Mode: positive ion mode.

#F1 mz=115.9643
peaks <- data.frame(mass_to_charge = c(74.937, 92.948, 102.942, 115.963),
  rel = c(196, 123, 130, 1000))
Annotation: Reads as inorganic or metal-containing ion. RT = 826 s

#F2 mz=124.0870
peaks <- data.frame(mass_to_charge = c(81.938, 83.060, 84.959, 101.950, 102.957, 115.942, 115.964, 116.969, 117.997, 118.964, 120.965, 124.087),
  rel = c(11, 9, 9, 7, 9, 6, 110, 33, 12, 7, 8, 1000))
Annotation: Ion formula probably C6H10N3+. This scan alone may not settle the call. RT = 879 s

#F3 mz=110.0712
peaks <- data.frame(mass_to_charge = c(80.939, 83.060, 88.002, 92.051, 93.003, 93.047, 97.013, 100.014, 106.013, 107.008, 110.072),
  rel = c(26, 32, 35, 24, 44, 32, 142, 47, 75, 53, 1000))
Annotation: Ion formula probably C5H8N3+. This scan alone may not settle the call. RT = 872 s

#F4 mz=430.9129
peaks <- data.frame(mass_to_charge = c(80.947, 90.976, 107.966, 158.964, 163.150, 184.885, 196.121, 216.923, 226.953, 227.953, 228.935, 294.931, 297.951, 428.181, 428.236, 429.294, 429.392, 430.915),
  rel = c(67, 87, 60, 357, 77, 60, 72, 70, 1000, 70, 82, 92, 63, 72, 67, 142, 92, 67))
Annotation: Reads as inorganic or metal-containing ion. This scan alone may not settle the call. RT = 870 s

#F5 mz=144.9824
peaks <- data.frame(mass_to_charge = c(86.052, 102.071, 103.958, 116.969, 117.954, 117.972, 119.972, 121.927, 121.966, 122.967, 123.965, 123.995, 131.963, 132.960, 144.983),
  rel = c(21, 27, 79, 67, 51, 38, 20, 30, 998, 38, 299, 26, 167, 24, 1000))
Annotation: Reads as inorganic or metal-containing ion. RT = 835 s

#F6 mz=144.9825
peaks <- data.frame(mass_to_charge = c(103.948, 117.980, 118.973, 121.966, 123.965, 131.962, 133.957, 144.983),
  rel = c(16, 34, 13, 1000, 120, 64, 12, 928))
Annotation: Reads as inorganic or metal-containing ion. RT = 871 s

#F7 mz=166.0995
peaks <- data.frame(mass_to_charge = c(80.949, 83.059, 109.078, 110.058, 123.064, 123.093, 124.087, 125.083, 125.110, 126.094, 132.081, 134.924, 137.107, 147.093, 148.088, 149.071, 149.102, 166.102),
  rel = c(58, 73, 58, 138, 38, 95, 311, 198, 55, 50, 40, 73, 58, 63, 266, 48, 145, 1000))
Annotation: Losses from the precursor: H2O to 148.088, HNCO to 123.093. Formula: undetermined. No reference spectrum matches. RT = 862 s

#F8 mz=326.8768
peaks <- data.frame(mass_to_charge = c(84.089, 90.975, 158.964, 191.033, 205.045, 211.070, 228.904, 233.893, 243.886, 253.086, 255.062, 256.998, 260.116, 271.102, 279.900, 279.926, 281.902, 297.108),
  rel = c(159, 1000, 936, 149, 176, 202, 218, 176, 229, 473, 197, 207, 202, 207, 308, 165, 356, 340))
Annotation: Reads as inorganic or metal-containing ion. This scan alone may not settle the call. RT = 845 s

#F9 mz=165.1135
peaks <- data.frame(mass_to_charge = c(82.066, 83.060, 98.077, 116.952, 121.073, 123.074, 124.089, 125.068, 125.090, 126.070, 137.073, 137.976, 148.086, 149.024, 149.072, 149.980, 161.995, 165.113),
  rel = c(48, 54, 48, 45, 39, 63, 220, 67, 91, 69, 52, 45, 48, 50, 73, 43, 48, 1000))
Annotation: Ion formula probably C8H13N4+. This scan alone may not settle the call. RT = 850 s

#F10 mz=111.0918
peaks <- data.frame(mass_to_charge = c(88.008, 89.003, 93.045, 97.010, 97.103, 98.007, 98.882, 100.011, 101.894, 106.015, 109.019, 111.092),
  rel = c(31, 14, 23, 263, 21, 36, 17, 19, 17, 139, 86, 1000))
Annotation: Ion formula probably C6H11N2+. This scan alone may not settle the call. RT = 877 s

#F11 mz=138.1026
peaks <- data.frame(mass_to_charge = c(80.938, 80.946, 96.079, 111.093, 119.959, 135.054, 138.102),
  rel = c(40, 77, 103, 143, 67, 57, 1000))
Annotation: Ion formula probably C7H12N3+. This scan alone may not settle the call. RT = 849 s

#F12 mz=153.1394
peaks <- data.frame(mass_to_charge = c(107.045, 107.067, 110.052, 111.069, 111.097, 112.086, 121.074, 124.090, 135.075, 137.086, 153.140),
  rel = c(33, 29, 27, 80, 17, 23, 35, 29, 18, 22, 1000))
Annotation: Ion formula probably C9H17N2+. This scan alone may not settle the call. RT = 876 s

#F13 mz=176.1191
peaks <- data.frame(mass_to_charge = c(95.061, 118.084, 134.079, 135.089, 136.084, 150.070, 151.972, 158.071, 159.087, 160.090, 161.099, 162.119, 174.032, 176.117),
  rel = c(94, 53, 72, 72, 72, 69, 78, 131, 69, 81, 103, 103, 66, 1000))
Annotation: Ion formula probably C10H14N3+. This scan alone may not settle the call. RT = 876 s

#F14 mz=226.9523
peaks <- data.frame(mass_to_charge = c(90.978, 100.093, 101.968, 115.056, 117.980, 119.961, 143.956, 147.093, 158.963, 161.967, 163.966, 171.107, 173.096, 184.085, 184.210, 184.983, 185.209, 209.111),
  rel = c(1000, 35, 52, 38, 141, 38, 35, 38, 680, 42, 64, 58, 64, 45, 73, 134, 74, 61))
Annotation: Reads as inorganic or metal-containing ion. RT = 872 s

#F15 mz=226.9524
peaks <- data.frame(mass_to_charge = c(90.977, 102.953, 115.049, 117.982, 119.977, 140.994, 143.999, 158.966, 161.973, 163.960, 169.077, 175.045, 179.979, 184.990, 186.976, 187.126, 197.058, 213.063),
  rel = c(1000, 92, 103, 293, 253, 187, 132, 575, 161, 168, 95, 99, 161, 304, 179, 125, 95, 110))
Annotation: Reads as inorganic or metal-containing ion. This scan alone may not settle the call. RT = 834 s

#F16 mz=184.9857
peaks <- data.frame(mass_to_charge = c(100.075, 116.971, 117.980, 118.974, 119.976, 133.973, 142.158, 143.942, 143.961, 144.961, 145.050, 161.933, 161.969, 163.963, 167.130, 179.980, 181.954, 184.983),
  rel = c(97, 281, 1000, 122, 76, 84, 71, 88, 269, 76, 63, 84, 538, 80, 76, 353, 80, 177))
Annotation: Reads as inorganic or metal-containing ion. RT = 840 s

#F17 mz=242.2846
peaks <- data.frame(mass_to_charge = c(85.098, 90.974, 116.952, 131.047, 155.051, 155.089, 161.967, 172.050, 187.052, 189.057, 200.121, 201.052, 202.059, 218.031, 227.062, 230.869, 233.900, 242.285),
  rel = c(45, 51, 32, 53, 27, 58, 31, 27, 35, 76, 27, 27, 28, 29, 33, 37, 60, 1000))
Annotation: Ion formula probably C16H36N+. RT = 879 s

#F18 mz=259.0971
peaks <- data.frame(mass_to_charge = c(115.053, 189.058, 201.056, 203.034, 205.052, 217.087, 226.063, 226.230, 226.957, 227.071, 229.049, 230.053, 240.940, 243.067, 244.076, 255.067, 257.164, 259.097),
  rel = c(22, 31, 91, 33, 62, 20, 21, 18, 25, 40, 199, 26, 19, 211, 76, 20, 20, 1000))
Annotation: Likely formula C15H14O4 ([M+H]+, ion C15H15O4+). RT = 879 s

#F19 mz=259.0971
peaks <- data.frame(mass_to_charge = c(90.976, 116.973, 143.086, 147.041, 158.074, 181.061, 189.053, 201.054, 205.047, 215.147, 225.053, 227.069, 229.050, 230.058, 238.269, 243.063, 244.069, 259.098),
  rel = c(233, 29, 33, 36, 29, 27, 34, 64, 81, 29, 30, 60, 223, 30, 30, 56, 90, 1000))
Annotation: The ion is C15H15O4+. RT = 841 s

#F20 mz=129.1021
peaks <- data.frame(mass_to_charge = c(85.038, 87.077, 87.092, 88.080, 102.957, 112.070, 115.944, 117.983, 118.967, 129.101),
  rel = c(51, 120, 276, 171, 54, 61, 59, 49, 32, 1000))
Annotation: Ion formula probably C6H13N2O+. This scan alone may not settle the call. RT = 877 s

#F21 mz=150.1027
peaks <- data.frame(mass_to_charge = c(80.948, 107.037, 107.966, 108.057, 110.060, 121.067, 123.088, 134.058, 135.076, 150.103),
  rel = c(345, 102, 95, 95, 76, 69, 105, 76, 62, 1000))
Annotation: Ion formula probably C8H12N3+. This scan alone may not settle the call. RT = 871 s

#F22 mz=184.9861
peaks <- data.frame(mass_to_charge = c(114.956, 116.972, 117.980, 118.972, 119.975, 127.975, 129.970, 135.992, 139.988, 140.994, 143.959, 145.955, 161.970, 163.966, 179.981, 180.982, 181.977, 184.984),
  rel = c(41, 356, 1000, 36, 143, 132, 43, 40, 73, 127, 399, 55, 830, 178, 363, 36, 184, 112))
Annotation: Reads as inorganic or metal-containing ion. RT = 880 s

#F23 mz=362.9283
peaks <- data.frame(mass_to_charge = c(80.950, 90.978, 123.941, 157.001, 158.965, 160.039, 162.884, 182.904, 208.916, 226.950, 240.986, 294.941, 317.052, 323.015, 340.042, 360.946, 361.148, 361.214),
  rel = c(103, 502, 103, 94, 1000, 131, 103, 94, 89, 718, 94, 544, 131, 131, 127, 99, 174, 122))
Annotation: Reads as inorganic or metal-containing ion. This scan alone may not settle the call. RT = 863 s

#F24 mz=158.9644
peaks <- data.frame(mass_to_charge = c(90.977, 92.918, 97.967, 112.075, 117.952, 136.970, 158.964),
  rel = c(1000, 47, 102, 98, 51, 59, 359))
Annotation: Reads as inorganic or metal-containing ion. RT = 827 s

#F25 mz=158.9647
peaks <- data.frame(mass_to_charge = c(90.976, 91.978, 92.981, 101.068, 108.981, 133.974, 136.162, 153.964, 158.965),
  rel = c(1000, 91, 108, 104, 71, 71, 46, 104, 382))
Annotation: Reads as inorganic or metal-containing ion. RT = 860 s

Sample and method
Sample origin: Citrus sinensis
Acquired on: maXis 4G
Preparation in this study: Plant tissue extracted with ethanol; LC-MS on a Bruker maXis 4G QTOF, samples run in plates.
Material: Roots
Genotype: rootstock: Sour Orange
Hlb disease rating: 4
Strain: Parson Brown
Health: Sick
Dataset: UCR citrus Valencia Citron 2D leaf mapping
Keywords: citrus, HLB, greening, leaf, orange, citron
